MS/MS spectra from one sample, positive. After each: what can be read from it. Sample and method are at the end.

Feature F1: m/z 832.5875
184.0710 / 999 C5H15NO4P+
361.2683 / 266 C23H37O3+
776.5950 / 221
146.9773 / 177
652.5886 / 158
828.6834 / 142
777.5948 / 98
690.6017 / 98
829.6796 / 96
829.5861 / 94
830.5533 / 92
164.0054 / 83
775.5714 / 82
240.1036 / 80
649.5437 / 75
123.1147 / 75 C9H15+
397.1923 / 74 C31H25+
385.3138 / 73
647.5010 / 67
829.6273 / 64
774.5139 / 61
361.3418 / 60 C25H45O+
653.5435 / 59
773.5521 / 59
830.7073 / 57
650.5149 / 55
184.1738 / 52
104.1022 / 52
164.9837 / 52
777.5360 / 52 C45H78O8P+ loss of C3H5N
117.9583 / 51
183.1893 / 50
339.2865 / 50 C21H39O3+
773.4800 / 50
332.1473 / 49 C18H22NO5+
709.5483 / 49 C42H78O6P+
Annotation: Probably PC 40:7, C48H82NO8P, as [M+H]+. A better scan would help confirm this. Estimated probability 0.80. tR 11.6 min.

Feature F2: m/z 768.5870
184.0717 / 999 C5H15NO4P+
709.5141 / 269 C41H74O7P+ loss of C3H9N
768.5867 / 172
710.5173 / 110
563.5374 / 75 C37H71O3+
146.9814 / 71
185.0751 / 45
627.5397 / 38
585.5172 / 38
564.5422 / 35
711.5281 / 30
766.5831 / 23
628.5377 / 21
86.0944 / 18
341.3017 / 16
124.9990 / 16
97.0980 / 16
111.1143 / 15
707.5035 / 13
586.5250 / 12
104.1052 / 11
164.9941 / 10
Annotation: Tentative composition C44H83NO7P+. Class: Glycerophospholipids. A better scan would help confirm this. Estimated probability 0.82. tR 11.6 min.

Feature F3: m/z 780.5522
184.0724 / 999
780.5536 / 275 C42H80NNaO8P+ (precursor)
597.4828 / 247
721.4778 / 211
146.9805 / 147 C2H5NaO4P+
598.4864 / 82
575.4990 / 77
722.4856 / 58
361.2725 / 42 C23H37O3+
387.2885 / 35
389.3063 / 23
576.5010 / 22
386.2791 / 21
599.4866 / 21
639.5790 / 18
337.2715 / 17
119.0830 / 16
723.4865 / 16
599.5385 / 15
385.2710 / 14
441.2421 / 13
776.5559 / 13
203.1798 / 13
124.9993 / 12
338.2928 / 12
185.0806 / 12
465.2397 / 12
725.5173 / 12
147.9817 / 12
768.5897 / 11
163.1161 / 11
418.3116 / 11
600.5056 / 10
777.5637 / 10
Annotation: Tentative composition C42H80NNaO8P+. Estimated probability 0.62. tR 11.6 min.

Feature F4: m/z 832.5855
184.0739 / 999 C12H10NO+
774.5139 / 257 C43H76NaO8P+•
185.0787 / 253
773.5236 / 245 C43H77NNaO7P+•
832.5850 / 207 C46H84NNaO8P+ (precursor)
776.6019 / 114
649.5359 / 99
829.5823 / 88
650.5260 / 86
146.9853 / 70
649.5105 / 70
627.5338 / 66
652.5990 / 64
769.1760 / 62
830.5494 / 60
653.5316 / 60
774.5927 / 57
645.4592 / 56
191.1807 / 54
649.9147 / 54
829.6845 / 51
788.6021 / 49
628.5383 / 48
830.6867 / 48
186.0776 / 46
627.5704 / 46
650.5889 / 46
119.0810 / 45
197.1152 / 45 C11H17O3+
830.5974 / 44
652.5330 / 44
389.3462 / 43
770.4745 / 43
612.5156 / 42
654.5500 / 42
395.2132 / 41
Annotation: Tentative composition C46H84NNaO8P+. This ion alone may not settle the call. Estimated probability 0.87. tR 11.6 min.

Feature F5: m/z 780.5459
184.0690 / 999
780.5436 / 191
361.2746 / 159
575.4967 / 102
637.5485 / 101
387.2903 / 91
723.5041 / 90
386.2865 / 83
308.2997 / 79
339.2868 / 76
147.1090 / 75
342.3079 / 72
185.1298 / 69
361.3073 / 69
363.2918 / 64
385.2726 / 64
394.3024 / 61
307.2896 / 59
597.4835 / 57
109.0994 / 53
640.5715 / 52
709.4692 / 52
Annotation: Tentative composition C44H79NO8P+. A better scan would help confirm this. tR 11.8 min.

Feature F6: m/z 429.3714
165.0885 / 999 C10H13O2+
191.1039 / 187 C12H15O2+
149.0944 / 184 C10H13O+
164.0828 / 128 C10H12O2+•
163.1112 / 118 C11H15O+
205.1185 / 118
136.0867 / 104 C9H12O+•
137.0934 / 96
219.1365 / 80 C14H19O2+
187.1465 / 76 C14H19+
187.1154 / 73
233.1502 / 64 C15H21O2+
122.0718 / 57
192.1061 / 55
147.1140 / 53
215.1384 / 52
166.0981 / 46
261.1789 / 46
107.0800 / 45
177.1152 / 45
216.1788 / 41
247.1710 / 41
131.0829 / 39
191.1367 / 39
401.3409 / 39
139.0707 / 38
145.1079 / 36
121.0624 / 36
186.0986 / 35
331.2550 / 34
201.1209 / 34
135.0799 / 33
137.1385 / 33
95.0818 / 32
109.1135 / 32
138.0965 / 32
Annotation: [M+H]+ of C29H48O2; a weak lead is CC(C)=CCCC(C)CCCC(C)CCCC1(C)CCc2c(C)c(O)c(C)c(C)c2O1 or something close to it. Estimated probability 0.51. tR 11.8 min.
Chance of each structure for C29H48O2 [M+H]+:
CC(C)=CCCC(C)CCCC(C)CCCC1(C)CCc2c(C)c(O)c(C)c(C)c2O1, p=42%
CCCCCCCCCCCCCC=CCC1(C)CCc2c(C)c(O)c(C)c(C)c2O1, p=4%
other, p=54%

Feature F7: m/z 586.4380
474.3121 / 999 C28H45NO3P+
530.3792 / 406
418.2494 / 334 C24H37NO3P+
475.3146 / 242
531.3798 / 151
586.4385 / 150 C36H61NO3P+ (precursor)
419.2574 / 138 C24H38NO3P+•
97.0620 / 64
179.1063 / 52
183.1019 / 50
441.3992 / 46
141.0881 / 46
223.0942 / 44
226.1119 / 44
116.0706 / 44
583.5128 / 37
476.3163 / 33
101.0657 / 32
286.1514 / 32
450.1622 / 31
568.4106 / 30
568.4868 / 30
249.1136 / 29
529.4669 / 28
265.1809 / 27
561.3528 / 27
Annotation: C36H61NO3P+; most likely C36H60NO3P as [M+H]+. No structure assigned. Class: Benzene and substituted derivatives. Estimated probability 0.78. tR 11.9 min.
Chance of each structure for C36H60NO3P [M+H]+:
CCCCN(CCCC)P(=O)(Oc1ccc(C(C)(C)C)cc1C(C)(C)C)Oc1ccc(C(C)(C)C)cc1C(C)(C)C (in silico), p=11%
CC(C)(C)c1cc(C(C)(C)C)c(OP(N)(=O)Oc2c(C(C)(C)C)cc(C(C)(C)C)cc2C(C)(C)C)c(C(C)(C)C)c1 (in silico), p=3%
other, p=86%

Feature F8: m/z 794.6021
184.0724 / 999 C5H15NO4P+
735.5314 / 359 C43H76O7P+ loss of C3H9N
794.6063 / 255 C46H85NO7P+ (precursor)
146.9807 / 143
185.0762 / 134
736.5352 / 130
589.5572 / 127 C42H71N+•
611.5383 / 61
792.5852 / 56
737.5400 / 54
590.5575 / 54
612.5490 / 49
86.0935 / 33
195.0019 / 32
738.5433 / 27
164.0074 / 25
164.9898 / 25
186.0749 / 24
733.5163 / 23
124.9985 / 23
591.5679 / 22
307.2943 / 20
791.5410 / 19
790.5222 / 18
444.2374 / 16
650.5184 / 16
747.4868 / 16
755.5016 / 16
111.1115 / 15
357.1986 / 15
605.5572 / 15
390.3107 / 14
654.5656 / 14
753.4867 / 14
653.5366 / 13
445.2808 / 13
Annotation: C46H85NO7P+; most likely C46H84NO7P as [M+H]+. No structure assigned. Class: Glycerophospholipids. A better scan would help confirm this. Estimated probability 0.84. tR 11.9 min.

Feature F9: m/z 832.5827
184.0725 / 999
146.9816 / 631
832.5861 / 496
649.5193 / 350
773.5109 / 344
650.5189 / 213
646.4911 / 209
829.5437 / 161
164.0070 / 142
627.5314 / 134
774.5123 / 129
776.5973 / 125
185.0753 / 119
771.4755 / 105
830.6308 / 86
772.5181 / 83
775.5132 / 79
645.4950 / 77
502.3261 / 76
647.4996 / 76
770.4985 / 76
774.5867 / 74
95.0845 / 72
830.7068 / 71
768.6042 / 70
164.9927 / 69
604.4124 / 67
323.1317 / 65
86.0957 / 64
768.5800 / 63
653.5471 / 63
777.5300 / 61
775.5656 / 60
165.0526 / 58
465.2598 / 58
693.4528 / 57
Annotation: Probably PC 40:7, C48H82NO8P, as [M+H]+. tR 12.1 min.

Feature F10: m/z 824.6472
184.0728 / 999 C5H15NO4P+
822.6411 / 112
769.4774 / 97
645.4790 / 92 C36H70O7P+
822.5404 / 79
824.6459 / 76 C48H91NO7P+ (precursor)
765.5715 / 71 C45H82O7P+ loss of C3H9N
185.0764 / 62
764.5548 / 48
763.5420 / 45
186.0682 / 37
820.6117 / 37
769.5936 / 36
433.2290 / 35
821.6101 / 30
768.6037 / 29
619.5852 / 27
781.5186 / 26
184.1062 / 26
146.9850 / 25
453.2869 / 25
646.4884 / 25
602.5079 / 24
618.6121 / 23
709.5115 / 22
810.5977 / 22
535.4520 / 21
807.5824 / 21
360.2569 / 20
641.5910 / 20
767.4640 / 20
783.5262 / 20
808.6024 / 20
387.2302 / 20
822.8899 / 20
137.0558 / 19
Annotation: Tentatively the lipid PC O-40:4 (C48H90NO7P, [M+H]+). Estimated probability 0.58. tR 12.1 min.

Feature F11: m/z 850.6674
184.0719 / 999 C5H15NO4P+
848.6438 / 179
146.9808 / 85
791.5876 / 75 C47H84O7P+ loss of C3H9N
185.0715 / 73
350.1013 / 62
120.9643 / 60
199.0896 / 60
86.1053 / 59
643.5995 / 58 C43H79O3+
341.0727 / 57
791.6347 / 55
790.5770 / 52
365.1723 / 51 C23H25O4+
847.6747 / 51
601.5085 / 51
605.2909 / 50
768.5928 / 50
335.2574 / 47
645.6536 / 47 C44H85O2+
792.6232 / 44 C47H87NO6P+ loss of C3H6O
186.0793 / 44
848.5591 / 41
542.3353 / 40
645.3745 / 40
133.0902 / 40
597.4868 / 39
643.6466 / 38
645.5764 / 38
784.5852 / 38
147.0724 / 36
616.3398 / 34
810.5997 / 34
781.5444 / 34
Annotation: Probably PC O-42:5, C50H92NO7P, as [M+H]+. Estimated probability 0.75. tR 12.1 min.

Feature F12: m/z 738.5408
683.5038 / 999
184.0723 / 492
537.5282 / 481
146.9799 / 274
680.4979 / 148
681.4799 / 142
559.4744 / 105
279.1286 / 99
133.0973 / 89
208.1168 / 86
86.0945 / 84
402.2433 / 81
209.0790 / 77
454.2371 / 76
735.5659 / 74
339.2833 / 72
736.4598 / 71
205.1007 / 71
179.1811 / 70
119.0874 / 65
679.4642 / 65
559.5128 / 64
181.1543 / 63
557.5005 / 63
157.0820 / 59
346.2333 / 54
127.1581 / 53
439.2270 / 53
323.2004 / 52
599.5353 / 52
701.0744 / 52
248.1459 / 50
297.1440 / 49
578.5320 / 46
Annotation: Tentative composition C42H77NO7P+. tR 12.1 min.

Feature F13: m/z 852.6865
184.0711 / 999 C5H15NO4P+
852.6964 / 109
146.9805 / 105
185.0766 / 79
850.5773 / 74
791.6017 / 66
850.6599 / 62
175.1289 / 45
748.5208 / 44
646.6170 / 42 C39H85NO3P+
671.5471 / 41
794.6075 / 36
145.9991 / 35
789.5751 / 35
780.5615 / 34
388.2095 / 33
789.4923 / 33
849.6439 / 33
484.3086 / 32
576.5002 / 32
331.2264 / 31
792.6052 / 30
513.3806 / 30
790.5910 / 30
590.5099 / 28
251.1222 / 28
Annotation: Probably PC O-42:4, C50H94NO7P, as [M+H]+. A better scan would help confirm this. Estimated probability 0.89. tR 12.1 min.

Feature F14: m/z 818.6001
184.0729 / 999
818.6041 / 142 C48H85NO7P+ (precursor)
757.5070 / 117
816.5889 / 75
816.6355 / 68
755.4945 / 64
146.9794 / 63
185.0771 / 62
758.5033 / 60
611.5430 / 57
759.5275 / 57 C45H76O7P+ loss of C3H9N
164.9872 / 46
563.3776 / 42
389.2612 / 42
748.4819 / 42
121.0971 / 41
86.0919 / 38
361.2785 / 37
280.2759 / 36
639.5494 / 35
636.4831 / 34
464.2189 / 34
455.2561 / 33
763.5400 / 33
181.1061 / 31
460.3686 / 31
608.5923 / 31
756.4916 / 31
815.0856 / 31
285.1326 / 29
729.0137 / 28
634.5159 / 28
807.5733 / 27
588.5225 / 27
349.2351 / 26
675.5482 / 26
Annotation: Probably PC O-40:7, C48H84NO7P, as [M+H]+. Estimated probability 0.82. tR 12.1 min.

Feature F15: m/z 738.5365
683.4904 / 999 C39H72O7P+ loss of C3H5N
184.0710 / 686 C5H15NO4P+
537.5225 / 549
559.5029 / 206 C37H67O3+
680.4783 / 190
146.9747 / 188
679.4652 / 162 C39H68O7P+ loss of C3H9N
153.1606 / 120
682.4946 / 108
243.2132 / 102
189.1685 / 96
81.0699 / 95 C6H9+
86.0919 / 94
85.0974 / 93
186.0826 / 89
549.5072 / 89
177.0530 / 87 C10H9O3+
239.2282 / 84
681.4772 / 83 C39H70O7P+ loss of C3H7N
736.1571 / 79
282.1002 / 79
533.4897 / 79 C35H65O3+
164.9871 / 78
117.0931 / 76
522.4068 / 74
534.4843 / 74 C34H64NO3+
100.1141 / 71
362.2773 / 68 C19H41NO3P+
221.1991 / 66
556.4817 / 65
463.2888 / 64
684.4805 / 64
736.0541 / 64
575.5504 / 62
283.2750 / 61
364.2840 / 59 C22H38NO3+
Annotation: Tentative composition C42H77NO7P+. A better scan would help confirm this. Estimated probability 0.61. tR 12.2 min.

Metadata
Organism: Homo sapiens
MS platform: maXis
Preparation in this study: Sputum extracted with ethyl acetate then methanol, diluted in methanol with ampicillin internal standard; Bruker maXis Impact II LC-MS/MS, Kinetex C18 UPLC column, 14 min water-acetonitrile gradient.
Clinical group: cystic fibrosis
Method: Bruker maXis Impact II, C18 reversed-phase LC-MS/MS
Extract: ethyl acetate and methanol
Material: sputum
Title: Longitudinal CF Sputum Samples
Repository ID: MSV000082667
